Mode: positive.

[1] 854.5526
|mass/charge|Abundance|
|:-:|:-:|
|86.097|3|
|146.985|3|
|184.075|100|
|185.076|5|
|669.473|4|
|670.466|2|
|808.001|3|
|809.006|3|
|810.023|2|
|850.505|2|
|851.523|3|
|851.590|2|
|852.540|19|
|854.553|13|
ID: Likely the lipid PC 38:6;O3 (C46H80NO11P, [M+H]+). Estimated probability 0.74. Retention 11.0 min.
Fragment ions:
  854.553: C46H81NO11P+ (precursor)
  184.075: C5H15NO4P+

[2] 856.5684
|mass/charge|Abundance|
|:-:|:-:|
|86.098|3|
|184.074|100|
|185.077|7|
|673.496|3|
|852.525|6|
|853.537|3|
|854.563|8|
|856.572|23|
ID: Ion formula probably C48H82NNaO8P+. The selected precursor is its M+2 isotope peak. Estimated probability 0.53. Retention 10.8 min.

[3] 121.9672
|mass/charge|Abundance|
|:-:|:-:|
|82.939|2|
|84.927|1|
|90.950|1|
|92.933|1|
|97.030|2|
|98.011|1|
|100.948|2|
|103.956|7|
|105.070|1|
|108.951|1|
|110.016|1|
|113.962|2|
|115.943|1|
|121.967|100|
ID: Likely inorganic or metal-containing ion. Estimated probability 0.65. Retention 10.9 min.

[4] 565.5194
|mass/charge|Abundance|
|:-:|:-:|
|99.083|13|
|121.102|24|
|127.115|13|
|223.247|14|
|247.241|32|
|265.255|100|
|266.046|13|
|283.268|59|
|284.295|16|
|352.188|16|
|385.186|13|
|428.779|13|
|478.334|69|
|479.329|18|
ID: The ion is C36H69O4+. Retention 11.0 min.

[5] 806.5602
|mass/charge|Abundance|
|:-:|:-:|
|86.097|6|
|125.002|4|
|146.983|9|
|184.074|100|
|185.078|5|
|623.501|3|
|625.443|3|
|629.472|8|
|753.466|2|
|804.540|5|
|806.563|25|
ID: Likely the lipid PC 38:7 (C46H78NO8P, [M+H]+). The selected precursor is its M+2 isotope peak. Estimated probability 0.72. Retention 11.0 min.

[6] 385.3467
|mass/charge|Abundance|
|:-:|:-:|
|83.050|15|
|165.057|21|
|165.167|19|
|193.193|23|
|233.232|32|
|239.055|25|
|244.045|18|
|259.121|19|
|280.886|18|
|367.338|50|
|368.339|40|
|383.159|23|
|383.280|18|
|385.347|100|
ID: The ion is C27H45O+. Much of the strong signal is not assigned to this ion. Retention 10.5 min.

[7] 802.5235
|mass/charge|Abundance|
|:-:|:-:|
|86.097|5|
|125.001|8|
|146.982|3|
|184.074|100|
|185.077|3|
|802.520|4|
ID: Ion formula probably C42H77NO11P+. Estimated probability 0.79. Retention 10.6 min.
Fragment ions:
  802.520: C42H77NO11P+ (precursor)
  184.074: C5H15NO4P+
  125.001: C2H6O4P+
  86.097: C5H12N+

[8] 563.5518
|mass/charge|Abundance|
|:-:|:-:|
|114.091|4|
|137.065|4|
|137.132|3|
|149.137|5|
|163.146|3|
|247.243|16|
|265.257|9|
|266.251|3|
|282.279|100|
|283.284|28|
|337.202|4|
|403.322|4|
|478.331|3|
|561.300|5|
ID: Ion formula probably C36H71N2O2+. A better scan would help confirm this. Estimated probability 0.72. Retention 10.3 min.
Fragment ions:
  282.279: C18H36NO+
  247.243: C18H31+

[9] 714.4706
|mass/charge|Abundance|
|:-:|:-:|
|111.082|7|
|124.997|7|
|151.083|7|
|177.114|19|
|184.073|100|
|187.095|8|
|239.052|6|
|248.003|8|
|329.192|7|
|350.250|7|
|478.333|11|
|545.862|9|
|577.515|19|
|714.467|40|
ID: Ion formula probably C38H69NO9P+. Estimated probability 0.82. Retention 10.7 min.
Fragment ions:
  714.467: C38H69NO9P+ (precursor)
  478.333: C24H49NO6P+
  350.250: C24H32NO+
  329.192: C24H25O+
  184.073: C5H15NO4P+
  111.082: C7H11O+

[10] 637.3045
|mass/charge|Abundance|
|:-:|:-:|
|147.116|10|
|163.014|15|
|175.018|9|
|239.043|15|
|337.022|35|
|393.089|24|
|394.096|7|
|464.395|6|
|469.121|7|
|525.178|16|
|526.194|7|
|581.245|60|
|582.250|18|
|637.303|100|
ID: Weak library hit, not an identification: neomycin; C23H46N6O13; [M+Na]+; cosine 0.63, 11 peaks. Losses from the precursor: C4H8 to 581.245. Retention 10.7 min.

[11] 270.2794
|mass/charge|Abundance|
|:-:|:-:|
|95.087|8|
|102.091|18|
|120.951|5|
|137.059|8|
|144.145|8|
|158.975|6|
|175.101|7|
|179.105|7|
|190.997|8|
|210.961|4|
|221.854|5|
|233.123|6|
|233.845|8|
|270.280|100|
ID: Ion formula probably C17H36NO+. Retention 10.5 min.

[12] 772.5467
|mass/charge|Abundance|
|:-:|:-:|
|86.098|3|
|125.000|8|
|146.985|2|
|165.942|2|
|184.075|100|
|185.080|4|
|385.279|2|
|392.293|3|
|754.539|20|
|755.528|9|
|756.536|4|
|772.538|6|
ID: Tentatively the lipid PC 34:3;O (C42H78NO9P, [M+H]+). Estimated probability 0.68. Retention 11.0 min.
Fragment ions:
  755.528: C42H76O9P+
  754.539: C42H77NO8P+
  184.075: C5H15NO4P+
  125.000: C2H6O4P+

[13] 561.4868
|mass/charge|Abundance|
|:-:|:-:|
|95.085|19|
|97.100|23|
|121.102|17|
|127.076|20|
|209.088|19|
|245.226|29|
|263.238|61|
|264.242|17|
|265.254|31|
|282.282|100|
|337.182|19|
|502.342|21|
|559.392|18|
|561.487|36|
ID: Ion formula probably C36H65O4+. Much of the strong signal is not assigned to this ion. Retention 10.4 min.

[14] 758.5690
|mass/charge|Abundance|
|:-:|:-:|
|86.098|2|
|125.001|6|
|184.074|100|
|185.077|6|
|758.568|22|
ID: Tentatively the lipid PC 34:2 (C42H80NO8P, [M+H]+). Estimated probability 0.54. Retention 12.2 min.
Fragment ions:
  758.568: C42H81NO8P+ (precursor)
  184.074: C5H15NO4P+
  125.001: C2H6O4P+

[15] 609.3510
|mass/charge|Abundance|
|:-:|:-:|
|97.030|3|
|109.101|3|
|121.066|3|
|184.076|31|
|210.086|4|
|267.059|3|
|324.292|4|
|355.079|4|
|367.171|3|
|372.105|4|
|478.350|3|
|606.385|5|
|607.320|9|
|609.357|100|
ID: Unknown. Retention 12.1 min.

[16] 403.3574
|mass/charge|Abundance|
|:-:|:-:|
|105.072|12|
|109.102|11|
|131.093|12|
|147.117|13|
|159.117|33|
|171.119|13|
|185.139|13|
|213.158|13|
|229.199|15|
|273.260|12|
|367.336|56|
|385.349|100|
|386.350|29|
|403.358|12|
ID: The ion is C27H47O2+. Retention 12.1 min.

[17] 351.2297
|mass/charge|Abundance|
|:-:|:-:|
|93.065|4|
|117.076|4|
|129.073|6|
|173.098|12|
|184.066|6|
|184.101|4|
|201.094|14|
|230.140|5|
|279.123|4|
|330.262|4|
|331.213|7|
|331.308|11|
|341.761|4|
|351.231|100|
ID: The ion is C22H32NaO2+. This ion alone may not settle the call. Retention 10.2 min.

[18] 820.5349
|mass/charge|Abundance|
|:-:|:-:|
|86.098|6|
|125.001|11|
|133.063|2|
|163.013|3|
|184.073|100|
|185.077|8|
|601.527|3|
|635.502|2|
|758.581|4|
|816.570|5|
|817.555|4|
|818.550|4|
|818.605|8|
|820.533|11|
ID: Ion formula probably C42H79NO12P+. This ion alone may not settle the call. Estimated probability 0.54. Retention 10.7 min.
Fragment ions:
  820.533: C42H79NO12P+ (precursor)
  184.073: C5H15NO4P+
  125.001: C2H6O4P+
  86.098: C5H12N+

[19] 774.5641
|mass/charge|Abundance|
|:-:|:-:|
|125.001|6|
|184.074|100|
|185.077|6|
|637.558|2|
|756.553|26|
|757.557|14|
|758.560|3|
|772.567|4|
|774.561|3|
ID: Tentatively the lipid PC 34:2;O (C42H80NO9P, [M+H]+). A better scan would help confirm this. Estimated probability 0.66. Retention 11.7 min.
Fragment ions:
  774.561: C42H81NO9P+ (precursor)
  184.074: C5H15NO4P+
  125.001: C2H6O4P+

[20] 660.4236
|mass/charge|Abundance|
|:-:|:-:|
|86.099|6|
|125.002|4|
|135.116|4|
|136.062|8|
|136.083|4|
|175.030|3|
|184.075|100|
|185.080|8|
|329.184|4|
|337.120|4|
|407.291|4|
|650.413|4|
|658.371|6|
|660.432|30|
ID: Ion formula probably C34H63NO9P+. Estimated probability 0.64. Retention 10.6 min.
Fragment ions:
  660.432: C34H63NO9P+ (precursor)
  184.075: C5H15NO4P+
  136.062: C4H10NO4+

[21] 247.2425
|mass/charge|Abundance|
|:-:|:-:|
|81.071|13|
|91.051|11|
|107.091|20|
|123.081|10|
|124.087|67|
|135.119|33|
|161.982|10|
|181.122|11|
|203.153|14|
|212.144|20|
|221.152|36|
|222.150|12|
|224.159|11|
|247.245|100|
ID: The ion is C18H31+. A better scan would help confirm this. Much of the strong signal is not assigned to this ion. Retention 10.3 min.

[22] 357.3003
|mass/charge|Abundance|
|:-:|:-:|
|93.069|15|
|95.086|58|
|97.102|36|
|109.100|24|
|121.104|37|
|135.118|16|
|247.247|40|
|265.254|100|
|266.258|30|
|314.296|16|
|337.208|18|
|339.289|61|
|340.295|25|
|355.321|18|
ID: The ion is C21H41O4+. Retention 10.4 min.

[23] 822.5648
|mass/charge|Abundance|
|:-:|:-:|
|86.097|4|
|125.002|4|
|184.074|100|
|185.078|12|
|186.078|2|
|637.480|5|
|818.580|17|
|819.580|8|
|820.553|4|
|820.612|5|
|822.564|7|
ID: Ion formula probably C46H81NO9P+. This ion alone may not settle the call. Estimated probability 0.70. Retention 12.2 min.
Fragment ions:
  822.564: C46H81NO9P+ (precursor)
  184.074: C5H15NO4P+

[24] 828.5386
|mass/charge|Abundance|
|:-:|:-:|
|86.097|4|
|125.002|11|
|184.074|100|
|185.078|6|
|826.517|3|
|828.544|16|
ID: Likely the lipid PC 36:5;O3 (C44H78NO11P, [M+H]+). Estimated probability 0.77. Retention 10.7 min.
Fragment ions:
  828.544: C44H79NO11P+ (precursor)
  184.074: C5H15NO4P+

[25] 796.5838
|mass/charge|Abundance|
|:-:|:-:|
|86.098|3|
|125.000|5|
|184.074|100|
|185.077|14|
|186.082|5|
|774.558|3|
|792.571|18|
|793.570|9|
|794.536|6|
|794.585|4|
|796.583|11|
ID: Ion formula probably C45H83NO8P+. Estimated probability 0.86. Retention 11.1 min.
Fragment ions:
  796.583: C45H83NO8P+ (precursor)
  184.074: C5H15NO4P+
  125.000: C2H6O4P+

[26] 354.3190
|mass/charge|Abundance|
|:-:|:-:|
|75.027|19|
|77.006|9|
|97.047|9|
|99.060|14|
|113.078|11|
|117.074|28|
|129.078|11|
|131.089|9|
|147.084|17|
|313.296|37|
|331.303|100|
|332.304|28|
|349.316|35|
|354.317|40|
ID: No annotation. Retention 10.9 min.

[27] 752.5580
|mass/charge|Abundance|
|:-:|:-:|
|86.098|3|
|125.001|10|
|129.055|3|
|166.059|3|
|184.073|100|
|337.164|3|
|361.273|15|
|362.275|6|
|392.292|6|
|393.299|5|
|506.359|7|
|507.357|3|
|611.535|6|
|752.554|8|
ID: The ion is C43H79NO7P+. A better scan would help confirm this. Estimated probability 0.93. Retention 11.8 min.
Fragment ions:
  752.554: C43H79NO7P+ (precursor)
  184.073: C5H15NO4P+
  125.001: C2H6O4P+

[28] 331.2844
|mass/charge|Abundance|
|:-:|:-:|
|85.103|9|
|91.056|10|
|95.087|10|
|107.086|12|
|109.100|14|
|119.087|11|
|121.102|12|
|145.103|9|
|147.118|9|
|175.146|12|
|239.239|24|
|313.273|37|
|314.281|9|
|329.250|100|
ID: The ion is C19H39O4+. Retention 10.2 min.

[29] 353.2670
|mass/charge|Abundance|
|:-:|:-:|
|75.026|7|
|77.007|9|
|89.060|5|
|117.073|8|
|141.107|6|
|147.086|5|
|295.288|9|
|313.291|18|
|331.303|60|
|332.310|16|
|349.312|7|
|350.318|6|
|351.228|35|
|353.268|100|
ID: Ion formula probably C19H38NaO4+. This ion alone may not settle the call. Much of the strong signal is not assigned to this ion. Retention 10.2 min.

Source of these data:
Species: Mus musculus
Mass spectrometer: maXis 4G
Preparation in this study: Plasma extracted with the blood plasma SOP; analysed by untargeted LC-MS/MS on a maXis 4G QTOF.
Group: germ-free mouse
Project: Nobel twin study blood plasma
Accession: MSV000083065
